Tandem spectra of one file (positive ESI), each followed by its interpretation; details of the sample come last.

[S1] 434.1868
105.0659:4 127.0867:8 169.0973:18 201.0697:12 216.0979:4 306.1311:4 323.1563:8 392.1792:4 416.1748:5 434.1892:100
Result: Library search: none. No formula scored well. Small ions: 169.0973 C8H13N2O2+, 127.0867 C6H11N2O+, 105.0659 C3H9N2O2+. Retention time: 46 s.

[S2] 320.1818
86.0966:24[C5H12N+] 87.0554:8[C3H7N2O+] 120.0657:6[C4H10NO3+] 128.1072:4 173.1286:100[C8H17N2O2+] 201.1235:19[C9H17N2O3+] 215.1397:5[C10H19N2O3+] 217.0822:3 302.1716:9[C13H24N3O5+ loss of H2O]
Result: Ion C13H26N3O6+, likely [M+H]+ of C13H25N3O6; structure open. Likely class: Polypeptides. Retention time: 55 s.
Ranked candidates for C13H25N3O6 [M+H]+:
- Ser-Ile-Thr, CCC(C)C(NC(=O)C(N)CO)C(=O)NC(C(=O)O)C(C)O: 0.30
- Ser-Leu-Thr, CC(C)CC(NC(=O)C(N)CO)C(=O)NC(C(=O)O)C(C)O: 0.07
- something else: 0.63

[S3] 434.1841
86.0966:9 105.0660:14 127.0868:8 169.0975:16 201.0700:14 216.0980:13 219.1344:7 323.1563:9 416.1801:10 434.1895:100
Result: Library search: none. No formula scored well. Small ions: 169.0975 C8H13N2O2+, 127.0868 C6H11N2O+, 105.0660 C3H9N2O2+, 86.0966 C5H12N+. Commonly read as 86.0966 (leucine or isoleucine immonium), though other structures fit. Retention time: 47 s.

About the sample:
Source: Mus musculus
Acquired on: Q Exactive
Preparation in this study: Fecal extracts analysed by untargeted LC-MS/MS on a Q Exactive.
Treatment: BSH active (BSH+)
Medium: high-fat diet
Material: feces
Project: BSH diet mouse fecal QE
Keywords: bile, bile salt hydrolase, diet, fecal
